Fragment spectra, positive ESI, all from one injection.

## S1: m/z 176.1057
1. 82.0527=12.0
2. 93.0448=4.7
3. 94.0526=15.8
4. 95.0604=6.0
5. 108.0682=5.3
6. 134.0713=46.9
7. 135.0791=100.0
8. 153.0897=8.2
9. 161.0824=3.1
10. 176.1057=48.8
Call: No confident formula. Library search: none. It comes off at 778 s.

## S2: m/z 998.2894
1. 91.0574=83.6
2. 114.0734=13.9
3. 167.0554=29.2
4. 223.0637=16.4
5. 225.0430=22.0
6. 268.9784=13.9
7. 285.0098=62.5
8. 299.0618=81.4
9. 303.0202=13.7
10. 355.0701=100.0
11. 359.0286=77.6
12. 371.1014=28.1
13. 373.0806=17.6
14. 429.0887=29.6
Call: Reads as siloxane background ion. Confidence 0.95. It comes off at 706 s.

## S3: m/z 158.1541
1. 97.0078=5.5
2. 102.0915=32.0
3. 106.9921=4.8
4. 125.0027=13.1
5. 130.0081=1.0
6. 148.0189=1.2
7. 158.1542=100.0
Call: Neutral losses: C4H8 to 102.0915. Ion C9H20NO+, likely [M+H]+ of C9H19NO; structure open. Confidence 0.83. It comes off at 488 s.

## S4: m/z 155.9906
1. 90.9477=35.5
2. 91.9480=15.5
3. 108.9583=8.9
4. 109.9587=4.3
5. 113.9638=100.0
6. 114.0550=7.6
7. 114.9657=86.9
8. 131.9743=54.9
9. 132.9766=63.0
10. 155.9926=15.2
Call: Reads as inorganic or metal-containing ion. Confidence 0.80. It comes off at 794 s.

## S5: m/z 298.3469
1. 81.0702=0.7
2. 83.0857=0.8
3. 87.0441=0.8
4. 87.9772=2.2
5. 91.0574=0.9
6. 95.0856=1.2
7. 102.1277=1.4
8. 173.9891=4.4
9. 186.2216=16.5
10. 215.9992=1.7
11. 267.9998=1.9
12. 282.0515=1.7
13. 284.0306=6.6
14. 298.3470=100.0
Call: Ion formula C20H44N+; adduct and structure open. It comes off at 632 s.

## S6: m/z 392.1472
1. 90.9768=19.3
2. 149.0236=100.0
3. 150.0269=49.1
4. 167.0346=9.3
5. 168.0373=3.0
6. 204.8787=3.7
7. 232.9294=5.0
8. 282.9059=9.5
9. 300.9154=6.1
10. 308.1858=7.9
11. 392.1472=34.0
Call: Ion C18H27KNO6+, likely [M+K]+ of C18H27NO6; structure open. This ion alone may not settle the call. Confidence 0.86. It comes off at 467 s.

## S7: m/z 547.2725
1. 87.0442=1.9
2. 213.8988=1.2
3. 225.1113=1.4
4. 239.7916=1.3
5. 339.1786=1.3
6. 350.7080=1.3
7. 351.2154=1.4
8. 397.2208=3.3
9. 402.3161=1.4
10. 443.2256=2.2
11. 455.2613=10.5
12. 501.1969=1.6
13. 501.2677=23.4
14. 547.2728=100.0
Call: Neutral losses: CH2O2 to 501.2677. Best ion formula, uncertain: C24H44NaO12+. Confidence 0.68. It comes off at 587 s.

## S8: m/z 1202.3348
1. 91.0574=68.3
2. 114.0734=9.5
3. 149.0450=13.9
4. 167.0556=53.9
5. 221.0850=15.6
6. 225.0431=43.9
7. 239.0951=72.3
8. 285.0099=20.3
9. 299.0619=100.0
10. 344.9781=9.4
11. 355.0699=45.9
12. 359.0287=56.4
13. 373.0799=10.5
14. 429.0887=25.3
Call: Reads as siloxane background ion. Confidence 0.95. It comes off at 673 s.

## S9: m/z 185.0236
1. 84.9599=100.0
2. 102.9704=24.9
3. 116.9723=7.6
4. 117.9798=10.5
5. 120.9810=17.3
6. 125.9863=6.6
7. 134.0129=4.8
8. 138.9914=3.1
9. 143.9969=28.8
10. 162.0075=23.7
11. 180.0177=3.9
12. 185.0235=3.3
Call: Likely calcium adduct ion: CaC5H9N2O3+. Confidence 0.93. It comes off at 540 s.

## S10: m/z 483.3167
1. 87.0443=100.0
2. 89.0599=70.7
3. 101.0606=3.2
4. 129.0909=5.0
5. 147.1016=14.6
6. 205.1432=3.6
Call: Best ion formula, uncertain: C23H47O10+. Confidence 0.79. It comes off at 473 s.

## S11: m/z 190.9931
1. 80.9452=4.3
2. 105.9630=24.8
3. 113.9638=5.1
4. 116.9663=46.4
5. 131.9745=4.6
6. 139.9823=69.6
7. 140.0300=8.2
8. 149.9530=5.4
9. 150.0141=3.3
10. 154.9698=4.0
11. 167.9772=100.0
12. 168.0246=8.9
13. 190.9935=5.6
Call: Reads as inorganic or metal-containing ion. Confidence 0.80. It comes off at 803 s.

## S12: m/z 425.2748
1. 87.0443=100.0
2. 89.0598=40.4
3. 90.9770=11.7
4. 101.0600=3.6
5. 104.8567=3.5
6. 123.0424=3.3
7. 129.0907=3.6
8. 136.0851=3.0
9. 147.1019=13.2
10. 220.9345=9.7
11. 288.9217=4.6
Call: Ion C20H41O9+, likely [M+H]+ of C20H40O9; structure open. Confidence 0.72. It comes off at 520 s.

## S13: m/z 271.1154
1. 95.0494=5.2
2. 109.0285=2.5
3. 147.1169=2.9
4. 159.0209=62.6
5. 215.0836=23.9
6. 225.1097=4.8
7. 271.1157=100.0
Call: Best ion formula, uncertain: C11H20NaO6+. This ion alone may not settle the call. It comes off at 493 s.

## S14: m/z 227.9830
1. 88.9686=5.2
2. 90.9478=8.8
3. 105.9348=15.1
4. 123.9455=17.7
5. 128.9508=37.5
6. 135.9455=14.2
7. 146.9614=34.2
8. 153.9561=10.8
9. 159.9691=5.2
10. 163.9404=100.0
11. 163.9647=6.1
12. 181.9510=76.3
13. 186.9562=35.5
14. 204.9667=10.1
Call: Reads as inorganic or metal-containing ion. Confidence 0.80. It comes off at 861 s.

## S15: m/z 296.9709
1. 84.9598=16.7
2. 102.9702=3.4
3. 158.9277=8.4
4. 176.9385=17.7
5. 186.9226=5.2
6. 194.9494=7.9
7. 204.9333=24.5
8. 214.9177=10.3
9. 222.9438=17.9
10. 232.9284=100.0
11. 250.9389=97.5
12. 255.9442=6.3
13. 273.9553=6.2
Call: Reads as inorganic or metal-containing ion. Confidence 0.80. It comes off at 269 s.

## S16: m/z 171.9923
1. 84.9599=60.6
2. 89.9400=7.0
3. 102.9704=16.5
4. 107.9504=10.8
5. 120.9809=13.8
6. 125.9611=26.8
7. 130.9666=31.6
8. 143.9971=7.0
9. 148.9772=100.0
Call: Reads as inorganic or metal-containing ion. Confidence 0.80. It comes off at 844 s.

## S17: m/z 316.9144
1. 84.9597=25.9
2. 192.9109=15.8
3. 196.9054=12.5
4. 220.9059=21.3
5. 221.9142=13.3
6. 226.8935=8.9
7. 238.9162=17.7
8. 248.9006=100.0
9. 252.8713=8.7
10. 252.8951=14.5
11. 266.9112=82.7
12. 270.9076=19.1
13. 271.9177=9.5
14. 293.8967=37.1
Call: Reads as inorganic or metal-containing ion. Confidence 0.80. It comes off at 800 s.

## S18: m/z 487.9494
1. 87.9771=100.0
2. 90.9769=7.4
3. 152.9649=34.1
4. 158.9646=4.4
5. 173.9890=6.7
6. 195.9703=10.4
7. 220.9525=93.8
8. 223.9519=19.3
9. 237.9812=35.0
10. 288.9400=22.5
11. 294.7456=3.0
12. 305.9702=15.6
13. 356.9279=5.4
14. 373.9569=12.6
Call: Reads as inorganic or metal-containing ion. Confidence 0.80. It comes off at 739 s.

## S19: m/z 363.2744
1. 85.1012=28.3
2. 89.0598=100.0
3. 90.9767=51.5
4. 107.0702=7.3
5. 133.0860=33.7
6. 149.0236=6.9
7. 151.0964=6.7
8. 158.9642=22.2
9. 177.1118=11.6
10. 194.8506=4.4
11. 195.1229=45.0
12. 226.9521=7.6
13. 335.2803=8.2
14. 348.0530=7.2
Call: Ion C19H39O6+, likely [M+H]+ of C19H38O6; structure open. Confidence 0.86. It comes off at 648 s.

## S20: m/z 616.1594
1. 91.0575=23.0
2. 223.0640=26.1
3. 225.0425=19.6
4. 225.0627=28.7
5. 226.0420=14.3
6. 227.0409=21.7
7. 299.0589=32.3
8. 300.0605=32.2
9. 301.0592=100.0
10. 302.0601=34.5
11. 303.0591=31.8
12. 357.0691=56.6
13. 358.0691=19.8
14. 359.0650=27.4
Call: No confident formula. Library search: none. It comes off at 745 s.

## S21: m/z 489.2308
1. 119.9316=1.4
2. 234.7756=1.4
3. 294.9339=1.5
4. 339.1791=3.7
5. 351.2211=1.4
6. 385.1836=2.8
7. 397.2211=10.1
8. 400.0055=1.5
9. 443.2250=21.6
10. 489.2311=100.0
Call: Neutral losses: CH2O2 to 443.2250. Ranked ion formulas (unconfirmed): C27H37O6S+ 0.68; C21H38NaO11+ 0.22. The first would be C27H36O6S as [M+H]+. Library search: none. It comes off at 566 s.

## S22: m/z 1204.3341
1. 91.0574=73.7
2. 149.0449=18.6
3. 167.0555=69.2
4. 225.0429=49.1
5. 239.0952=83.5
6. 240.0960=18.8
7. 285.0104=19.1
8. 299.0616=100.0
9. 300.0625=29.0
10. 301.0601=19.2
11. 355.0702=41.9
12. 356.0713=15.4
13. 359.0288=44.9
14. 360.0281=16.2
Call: Reads as siloxane background ion. Confidence 0.95. It comes off at 725 s.

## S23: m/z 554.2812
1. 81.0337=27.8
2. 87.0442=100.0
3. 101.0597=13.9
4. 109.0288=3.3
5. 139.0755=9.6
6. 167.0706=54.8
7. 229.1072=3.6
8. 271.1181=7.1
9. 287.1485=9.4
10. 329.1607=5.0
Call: Ion C24H44NO13+, likely [M+NH4]+ of C24H40O13; structure open. Confidence 0.86. It comes off at 557 s.

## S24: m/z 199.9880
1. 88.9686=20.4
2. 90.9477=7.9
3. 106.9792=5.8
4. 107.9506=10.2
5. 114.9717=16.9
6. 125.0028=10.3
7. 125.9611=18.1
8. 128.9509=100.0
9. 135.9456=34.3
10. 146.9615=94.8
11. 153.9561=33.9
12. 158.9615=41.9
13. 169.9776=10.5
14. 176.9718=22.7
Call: Reads as inorganic or metal-containing ion. Confidence 0.80. It comes off at 330 s.

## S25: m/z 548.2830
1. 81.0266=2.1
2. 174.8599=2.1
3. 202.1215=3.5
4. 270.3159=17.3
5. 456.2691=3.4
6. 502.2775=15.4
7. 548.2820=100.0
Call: Neutral losses: CH2O2 to 502.2775. Best ion formula, uncertain: C27H43NNaO9+. It comes off at 603 s.

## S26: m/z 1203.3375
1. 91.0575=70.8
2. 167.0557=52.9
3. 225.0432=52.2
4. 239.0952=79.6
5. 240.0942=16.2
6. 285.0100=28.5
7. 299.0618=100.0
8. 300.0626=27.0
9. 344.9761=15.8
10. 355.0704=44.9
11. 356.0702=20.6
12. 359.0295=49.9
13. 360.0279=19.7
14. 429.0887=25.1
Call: Reads as siloxane background ion. Confidence 0.95. It comes off at 665 s.

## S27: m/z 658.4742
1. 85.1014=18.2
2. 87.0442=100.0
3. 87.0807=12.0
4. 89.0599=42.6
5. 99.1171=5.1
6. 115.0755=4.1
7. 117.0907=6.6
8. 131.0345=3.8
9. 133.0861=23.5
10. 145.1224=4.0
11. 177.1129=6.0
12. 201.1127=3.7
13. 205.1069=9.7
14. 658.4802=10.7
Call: Ion C32H68NO12+, likely [M+NH4]+ of C32H64O12; structure open. Likely class: Carboxylic acids and derivatives. A better scan would help confirm this. Confidence 0.89. It comes off at 652 s.
Candidates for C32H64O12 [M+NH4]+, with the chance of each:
  CCCCCCCCCCCC(=O)OCCOCCOCCOCCOCCOCCOCCOCCOCCOCCO 5%
  CCCCCCCCCCOCCOCCOCCOCCOCCOCCOCCOCCOCCOCCOC(C)=O 4%
  CCCCCCCCCCCCOCCOCCOCCOCCOCCOCCOCCOCCOCCOCC(=O)O 3%
  CCCCCCCCCCCOCCOCCOCCOCCOCCOCCOCCOCCOCCOCCC(=O)O (in silico) 3%
  not listed 85%

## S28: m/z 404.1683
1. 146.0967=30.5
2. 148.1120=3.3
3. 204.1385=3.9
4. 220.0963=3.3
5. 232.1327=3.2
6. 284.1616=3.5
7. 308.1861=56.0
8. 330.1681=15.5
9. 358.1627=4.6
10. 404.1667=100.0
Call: Neutral losses: C2H2O3 to 330.1681. Ranked ion formulas (unconfirmed): C19H27NNaO7+ 0.51. The first would be C19H27NO7 as [M+Na]+. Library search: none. It comes off at 478 s.

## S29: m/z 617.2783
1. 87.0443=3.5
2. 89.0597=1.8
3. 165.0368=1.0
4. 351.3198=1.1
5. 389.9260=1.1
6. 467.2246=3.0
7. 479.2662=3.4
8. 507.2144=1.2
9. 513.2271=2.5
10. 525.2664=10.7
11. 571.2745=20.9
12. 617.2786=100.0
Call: Neutral losses: CH2O2 to 571.2745. Ion C27H46NaO14+, likely [M+Na]+ of C27H46O14; structure open. This ion alone may not settle the call. Confidence 0.77. It comes off at 588 s.

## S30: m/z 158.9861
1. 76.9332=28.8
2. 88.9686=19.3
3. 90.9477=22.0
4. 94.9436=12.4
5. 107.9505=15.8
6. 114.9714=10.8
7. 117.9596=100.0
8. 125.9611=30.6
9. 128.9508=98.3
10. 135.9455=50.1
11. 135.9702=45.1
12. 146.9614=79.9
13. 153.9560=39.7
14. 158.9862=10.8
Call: Reads as inorganic or metal-containing ion. Confidence 0.80. It comes off at 794 s.

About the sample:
Acquired on: Q Exactive
Run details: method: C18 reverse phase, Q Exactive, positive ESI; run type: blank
Study: Lab ETNP 2017 and 2018
Keywords: DOM, marine metabolomes
Repository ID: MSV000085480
